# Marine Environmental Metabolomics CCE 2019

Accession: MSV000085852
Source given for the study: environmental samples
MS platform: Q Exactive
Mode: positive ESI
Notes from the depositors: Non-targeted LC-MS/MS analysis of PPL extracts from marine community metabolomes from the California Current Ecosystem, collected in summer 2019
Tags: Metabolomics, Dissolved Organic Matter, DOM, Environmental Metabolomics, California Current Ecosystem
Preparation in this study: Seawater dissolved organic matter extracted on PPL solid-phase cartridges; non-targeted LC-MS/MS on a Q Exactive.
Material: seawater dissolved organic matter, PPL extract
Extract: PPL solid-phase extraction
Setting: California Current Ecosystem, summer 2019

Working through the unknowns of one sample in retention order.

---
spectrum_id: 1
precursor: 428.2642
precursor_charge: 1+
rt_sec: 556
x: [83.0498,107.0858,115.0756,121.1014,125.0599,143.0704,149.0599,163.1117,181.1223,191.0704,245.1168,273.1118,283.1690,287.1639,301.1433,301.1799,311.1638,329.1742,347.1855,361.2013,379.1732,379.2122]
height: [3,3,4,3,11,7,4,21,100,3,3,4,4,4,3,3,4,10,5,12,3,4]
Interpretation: Ion C22H38NO7+, likely [M+NH4]+ of C22H34O7; structure open. (p = 0.87).
Peak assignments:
379.2122: C21H31O6+
361.2013: C21H29O5+
347.1855: C20H27O5+
181.1223: C11H17O2+
163.1117: C11H15O+
143.0704: C7H11O3+
125.0599: C7H9O2+

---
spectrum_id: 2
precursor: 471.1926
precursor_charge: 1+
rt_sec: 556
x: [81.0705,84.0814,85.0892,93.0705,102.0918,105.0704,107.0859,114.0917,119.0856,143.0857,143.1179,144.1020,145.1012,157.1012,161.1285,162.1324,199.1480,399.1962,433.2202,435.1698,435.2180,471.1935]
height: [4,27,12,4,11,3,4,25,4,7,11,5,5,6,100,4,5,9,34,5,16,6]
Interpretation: Precursor loses HCl to 435.2180. By mass alone: 157.1012 C12H13+, 145.1012 C11H13+, 143.0857 C11H11+, 114.0917 C6H12NO+, 102.0918 C5H12NO+, 84.0814 C5H10N+. No formula scored well. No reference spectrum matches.

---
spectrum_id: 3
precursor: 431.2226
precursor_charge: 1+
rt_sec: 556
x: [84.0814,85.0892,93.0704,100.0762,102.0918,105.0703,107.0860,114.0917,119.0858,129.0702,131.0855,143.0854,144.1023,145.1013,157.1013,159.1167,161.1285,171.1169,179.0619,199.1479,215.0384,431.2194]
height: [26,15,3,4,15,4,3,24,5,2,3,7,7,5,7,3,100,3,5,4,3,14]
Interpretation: By mass alone: 157.1013 C12H13+, 145.1013 C11H13+, 144.1023 C7H14NO2+, 143.0854 C11H11+, 114.0917 C6H12NO+, 102.0918 C5H12NO+, 84.0814 C5H10N+. No formula scored well. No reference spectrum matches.

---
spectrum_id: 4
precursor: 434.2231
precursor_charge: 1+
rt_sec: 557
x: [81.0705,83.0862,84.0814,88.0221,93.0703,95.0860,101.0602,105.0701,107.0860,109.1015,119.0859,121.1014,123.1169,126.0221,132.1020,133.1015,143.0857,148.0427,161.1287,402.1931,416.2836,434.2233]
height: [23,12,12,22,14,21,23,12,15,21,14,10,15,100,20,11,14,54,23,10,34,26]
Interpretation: By mass alone: 161.1287 C7H17N2O2+, 143.0857 C11H11+, 133.1015 C10H13+, 123.1169 C9H15+, 121.1014 C9H13+, 119.0859 C9H11+, 109.1015 C8H13+, 107.0860 C8H11+, 105.0701 C8H9+, 101.0602 C5H9O2+, 95.0860 C7H11+, 93.0703 C7H9+, 84.0814 C5H10N+, 83.0862 C6H11+, 81.0705 C6H9+. No formula scored well. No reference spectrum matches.

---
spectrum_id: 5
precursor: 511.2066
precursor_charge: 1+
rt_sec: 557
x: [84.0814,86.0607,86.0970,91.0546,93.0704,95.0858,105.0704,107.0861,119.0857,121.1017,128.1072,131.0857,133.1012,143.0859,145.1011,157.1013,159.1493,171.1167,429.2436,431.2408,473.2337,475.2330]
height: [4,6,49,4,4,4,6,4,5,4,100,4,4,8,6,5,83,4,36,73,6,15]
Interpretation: Precursor loses HPO3 to 431.2408. By mass alone: 145.1011 C11H13+, 143.0859 C11H11+, 128.1072 C7H14NO+, 119.0857 C9H11+, 105.0704 C8H9+, 86.0970 C5H12N+, 86.0607 C4H8NO+. No formula scored well. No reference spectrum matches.

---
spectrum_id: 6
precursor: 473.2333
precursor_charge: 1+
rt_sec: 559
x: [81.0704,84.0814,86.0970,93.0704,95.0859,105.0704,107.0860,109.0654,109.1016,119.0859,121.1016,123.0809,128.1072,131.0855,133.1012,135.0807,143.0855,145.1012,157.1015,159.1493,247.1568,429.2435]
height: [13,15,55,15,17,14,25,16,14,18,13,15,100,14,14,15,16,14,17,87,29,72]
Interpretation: Precursor loses CO2 to 429.2435. By mass alone: 157.1015 C12H13+, 145.1012 C11H13+, 143.0855 C11H11+, 135.0807 C9H11O+, 133.1012 C10H13+, 131.0855 C10H11+, 128.1072 C7H14NO+, 123.0809 C8H11O+, 121.1016 C9H13+, 119.0859 C9H11+, 109.1016 C8H13+, 109.0654 C7H9O+, 107.0860 C8H11+, 105.0704 C8H9+, 95.0859 C7H11+, 93.0704 C7H9+, 86.0970 C5H12N+, 84.0814 C5H10N+, 81.0704 C6H9+. No formula scored well. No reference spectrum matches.

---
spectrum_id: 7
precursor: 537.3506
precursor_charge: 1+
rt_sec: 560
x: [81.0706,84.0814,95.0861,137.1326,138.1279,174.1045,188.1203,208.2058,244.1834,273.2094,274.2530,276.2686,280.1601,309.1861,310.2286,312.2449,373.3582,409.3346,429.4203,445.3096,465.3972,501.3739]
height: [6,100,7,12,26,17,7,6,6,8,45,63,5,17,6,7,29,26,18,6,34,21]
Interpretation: Precursor loses HCl to 501.3739. By mass alone: 138.1279 C9H16N+, 137.1326 C10H17+, 95.0861 C7H11+, 84.0814 C5H10N+, 81.0706 C6H9+. No formula scored well. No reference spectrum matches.

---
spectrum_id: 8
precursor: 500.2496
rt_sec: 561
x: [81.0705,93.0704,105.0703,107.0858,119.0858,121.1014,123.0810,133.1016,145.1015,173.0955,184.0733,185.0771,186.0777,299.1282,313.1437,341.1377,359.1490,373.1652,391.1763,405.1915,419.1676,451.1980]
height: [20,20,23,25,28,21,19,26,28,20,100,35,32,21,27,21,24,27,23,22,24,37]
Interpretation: By mass alone: 145.1015 C11H13+, 133.1016 C10H13+, 123.0810 C8H11O+, 121.1014 C9H13+, 119.0858 C9H11+, 107.0858 C8H11+, 105.0703 C8H9+, 93.0704 C7H9+, 81.0705 C6H9+. No formula scored well. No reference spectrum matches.

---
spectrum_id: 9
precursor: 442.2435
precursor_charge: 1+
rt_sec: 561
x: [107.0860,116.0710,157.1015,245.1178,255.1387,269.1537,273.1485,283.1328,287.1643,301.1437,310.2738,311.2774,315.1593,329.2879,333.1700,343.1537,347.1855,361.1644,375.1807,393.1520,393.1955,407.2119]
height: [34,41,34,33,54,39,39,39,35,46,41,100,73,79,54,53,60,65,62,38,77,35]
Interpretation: Composition C22H36NO8+; not identified further. (p = 0.99).
Peak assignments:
375.1807: C21H27O6+
361.1644: C20H25O6+
347.1855: C20H27O5+
343.1537: C20H23O5+
333.1700: C19H25O5+
315.1593: C19H23O4+
310.2738: C19H36NO2+
157.1015: C12H13+
107.0860: C8H11+

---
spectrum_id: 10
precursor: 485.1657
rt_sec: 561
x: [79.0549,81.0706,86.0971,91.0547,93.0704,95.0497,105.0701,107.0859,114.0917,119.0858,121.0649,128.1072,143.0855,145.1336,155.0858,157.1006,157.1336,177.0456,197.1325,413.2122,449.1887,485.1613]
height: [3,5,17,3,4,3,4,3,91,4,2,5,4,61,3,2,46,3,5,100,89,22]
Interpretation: By mass alone: 114.0917 C6H12NO+, 86.0971 C5H12N+, 81.0706 C6H9+. No formula scored well. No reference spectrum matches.

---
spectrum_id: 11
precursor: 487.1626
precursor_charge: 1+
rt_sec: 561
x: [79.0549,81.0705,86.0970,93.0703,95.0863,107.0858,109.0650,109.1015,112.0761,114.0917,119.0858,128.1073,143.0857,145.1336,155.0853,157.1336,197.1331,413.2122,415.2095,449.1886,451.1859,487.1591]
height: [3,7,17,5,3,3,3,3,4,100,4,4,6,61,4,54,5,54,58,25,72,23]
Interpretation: Precursor loses HCl to 451.1859. By mass alone: 143.0857 C11H11+, 114.0917 C6H12NO+, 86.0970 C5H12N+, 81.0705 C6H9+. No formula scored well. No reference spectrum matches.

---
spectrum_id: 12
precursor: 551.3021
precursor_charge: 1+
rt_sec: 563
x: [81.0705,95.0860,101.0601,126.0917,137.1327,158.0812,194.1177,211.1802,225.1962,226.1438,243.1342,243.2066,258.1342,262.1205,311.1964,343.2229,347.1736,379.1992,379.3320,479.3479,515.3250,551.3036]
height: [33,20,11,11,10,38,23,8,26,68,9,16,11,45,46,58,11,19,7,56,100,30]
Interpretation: By mass alone: 137.1327 C10H17+, 126.0917 C7H12NO+, 101.0601 C5H9O2+, 95.0860 C7H11+, 81.0705 C6H9+. No formula scored well. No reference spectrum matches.

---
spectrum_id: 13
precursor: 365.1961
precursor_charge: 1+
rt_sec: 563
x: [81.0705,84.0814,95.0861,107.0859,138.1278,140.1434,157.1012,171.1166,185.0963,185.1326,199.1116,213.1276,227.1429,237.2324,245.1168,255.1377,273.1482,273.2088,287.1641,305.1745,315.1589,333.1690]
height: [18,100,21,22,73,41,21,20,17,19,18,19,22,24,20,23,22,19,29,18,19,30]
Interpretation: Precursor loses C6H12O6 to 185.1326. By mass alone: 171.1166 C13H15+, 157.1012 C12H13+, 140.1434 C9H18N+, 138.1278 C9H16N+, 107.0859 C8H11+, 95.0861 C7H11+, 84.0814 C5H10N+, 81.0705 C6H9+. No formula scored well. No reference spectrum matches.

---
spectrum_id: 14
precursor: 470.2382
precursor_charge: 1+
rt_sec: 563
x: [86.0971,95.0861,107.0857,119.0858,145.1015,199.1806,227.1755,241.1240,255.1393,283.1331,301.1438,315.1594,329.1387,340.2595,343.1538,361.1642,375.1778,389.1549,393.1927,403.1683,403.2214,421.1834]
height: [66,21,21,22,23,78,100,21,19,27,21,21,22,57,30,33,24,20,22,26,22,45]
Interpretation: Tentative composition C23H36NO9+. (p = 0.79).
Peak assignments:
403.2214: C19H33NO8+•
393.1927: C21H29O7+
361.1642: C20H25O6+
343.1538: C20H23O5+
255.1393: C17H19O2+
241.1240: C16H17O2+
145.1015: C11H13+
119.0858: C9H11+
107.0857: C8H11+
95.0861: C7H11+

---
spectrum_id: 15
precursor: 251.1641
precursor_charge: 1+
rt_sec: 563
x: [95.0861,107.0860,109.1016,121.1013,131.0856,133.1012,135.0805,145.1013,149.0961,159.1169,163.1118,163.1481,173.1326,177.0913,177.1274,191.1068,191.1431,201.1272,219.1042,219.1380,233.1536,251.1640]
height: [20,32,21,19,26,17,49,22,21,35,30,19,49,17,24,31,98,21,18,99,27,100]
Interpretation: Precursor loses H2O to 233.1536, CH4O to 219.1380, C2H4O2 to 191.1431. By mass alone: 173.1326 C13H17+, 163.1481 C12H19+, 159.1169 C12H15+, 145.1013 C11H13+, 133.1012 C10H13+, 131.0856 C10H11+, 121.1013 C9H13+, 109.1016 C8H13+, 107.0860 C8H11+, 95.0861 C7H11+. No formula scored well. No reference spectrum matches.

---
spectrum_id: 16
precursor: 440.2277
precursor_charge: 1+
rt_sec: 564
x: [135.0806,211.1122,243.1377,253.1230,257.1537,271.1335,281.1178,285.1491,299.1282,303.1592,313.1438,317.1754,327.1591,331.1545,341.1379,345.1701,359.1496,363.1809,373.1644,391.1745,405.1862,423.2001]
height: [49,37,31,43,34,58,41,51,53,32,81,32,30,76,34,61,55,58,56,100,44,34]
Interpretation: Ion C22H34NO8+, likely [M+NH4]+ of C22H30O8; structure open. (p = 0.98).
Peak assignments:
373.1644: C21H25O6+
363.1809: C20H27O6+
359.1496: C20H23O6+
345.1701: C20H25O5+
331.1545: C19H23O5+
327.1591: C20H23O4+
317.1754: C19H25O4+
313.1438: C19H21O4+
303.1592: C18H23O4+
257.1537: C17H21O2+
243.1377: C16H19O2+
211.1122: C15H15O+
135.0806: C9H11O+

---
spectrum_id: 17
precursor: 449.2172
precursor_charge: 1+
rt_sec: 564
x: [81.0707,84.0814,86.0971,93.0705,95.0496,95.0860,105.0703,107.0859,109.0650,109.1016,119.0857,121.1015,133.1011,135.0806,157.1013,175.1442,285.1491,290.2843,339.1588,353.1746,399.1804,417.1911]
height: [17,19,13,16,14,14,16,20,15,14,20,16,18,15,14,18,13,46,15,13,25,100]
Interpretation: Precursor loses CH4O to 417.1911. By mass alone: 157.1013 C12H13+, 135.0806 C9H11O+, 133.1011 C10H13+, 121.1015 C9H13+, 119.0857 C9H11+, 109.1016 C8H13+, 109.0650 C7H9O+, 107.0859 C8H11+, 105.0703 C8H9+, 95.0860 C7H11+, 95.0496 C6H7O+, 93.0705 C7H9+, 86.0971 C5H12N+, 84.0814 C5H10N+, 81.0707 C6H9+. No formula scored well. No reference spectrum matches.

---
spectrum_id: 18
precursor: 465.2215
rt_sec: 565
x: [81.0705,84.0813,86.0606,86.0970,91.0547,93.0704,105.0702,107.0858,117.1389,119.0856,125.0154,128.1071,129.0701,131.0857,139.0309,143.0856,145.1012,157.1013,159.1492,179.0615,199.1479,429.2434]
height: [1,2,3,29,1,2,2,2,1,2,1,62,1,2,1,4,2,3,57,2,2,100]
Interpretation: By mass alone: 128.1071 C7H14NO+, 86.0970 C5H12N+. No formula scored well. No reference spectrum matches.

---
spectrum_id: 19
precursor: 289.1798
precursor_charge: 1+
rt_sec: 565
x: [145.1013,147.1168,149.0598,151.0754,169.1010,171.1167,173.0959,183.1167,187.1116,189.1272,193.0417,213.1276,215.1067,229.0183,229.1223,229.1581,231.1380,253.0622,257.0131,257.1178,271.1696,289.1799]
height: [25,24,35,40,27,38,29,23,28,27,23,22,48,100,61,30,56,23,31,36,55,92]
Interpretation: Composition C18H25O3+; not identified further. (p = 0.98).
Peak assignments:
289.1799: C18H25O3+ precursor
271.1696: C18H23O2+
231.1380: C15H19O2+
229.1223: C15H17O2+
215.1067: C14H15O2+
213.1276: C15H17O+
189.1272: C13H17O+
187.1116: C13H15O+
183.1167: C14H15+
173.0959: C12H13O+
171.1167: C13H15+
169.1010: C13H13+
151.0754: C9H11O2+
149.0598: C9H9O2+
147.1168: C11H15+
145.1013: C11H13+

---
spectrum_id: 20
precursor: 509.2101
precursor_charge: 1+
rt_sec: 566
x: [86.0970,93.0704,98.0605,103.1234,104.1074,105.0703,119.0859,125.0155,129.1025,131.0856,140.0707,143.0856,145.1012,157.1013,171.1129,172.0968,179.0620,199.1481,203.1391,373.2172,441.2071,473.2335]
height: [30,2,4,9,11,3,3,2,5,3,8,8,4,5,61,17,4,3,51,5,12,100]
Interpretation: Precursor loses HCl to 473.2335. By mass alone: 143.0856 C11H11+, 104.1074 C5H14NO+, 103.1234 C5H15N2+, 86.0970 C5H12N+. No formula scored well. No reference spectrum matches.

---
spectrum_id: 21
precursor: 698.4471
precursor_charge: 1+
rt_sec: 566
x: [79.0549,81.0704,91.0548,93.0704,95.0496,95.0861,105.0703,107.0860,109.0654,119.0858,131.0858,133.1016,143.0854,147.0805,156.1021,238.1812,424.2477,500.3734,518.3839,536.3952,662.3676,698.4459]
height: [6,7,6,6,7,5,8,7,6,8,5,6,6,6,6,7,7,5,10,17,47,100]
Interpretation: Tentative composition C37H64NO11+. This scan alone may not settle the call. (p = 0.81).
Peak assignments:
698.4459: C37H64NO11+ precursor
536.3952: C31H54NO6+
518.3839: C31H52NO5+
500.3734: C31H50NO4+
424.2477: C23H36O7+•
238.1812: C14H24NO2+
156.1021: C8H14NO2+
147.0805: C10H11O+
143.0854: C11H11+
133.1016: C10H13+
131.0858: C10H11+
119.0858: C9H11+
109.0654: C7H9O+
107.0860: C8H11+
105.0703: C8H9+
95.0861: C7H11+
95.0496: C6H7O+
93.0704: C7H9+
91.0548: C7H7+
81.0704: C6H9+
79.0549: C6H7+

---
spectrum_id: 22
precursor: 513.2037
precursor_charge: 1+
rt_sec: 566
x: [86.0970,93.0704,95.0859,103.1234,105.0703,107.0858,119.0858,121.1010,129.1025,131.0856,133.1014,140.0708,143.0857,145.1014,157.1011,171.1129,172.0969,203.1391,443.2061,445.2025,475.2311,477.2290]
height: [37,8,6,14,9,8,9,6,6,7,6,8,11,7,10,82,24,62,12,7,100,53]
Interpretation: Precursor loses HCl to 477.2290. By mass alone: 157.1011 C12H13+, 145.1014 C11H13+, 143.0857 C11H11+, 140.0708 C7H10NO2+, 133.1014 C10H13+, 131.0856 C10H11+, 129.1025 C6H13N2O+, 121.1010 C9H13+, 119.0858 C9H11+, 107.0858 C8H11+, 105.0703 C8H9+, 103.1234 C5H15N2+, 95.0859 C7H11+, 93.0704 C7H9+, 86.0970 C5H12N+. No formula scored well. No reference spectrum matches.
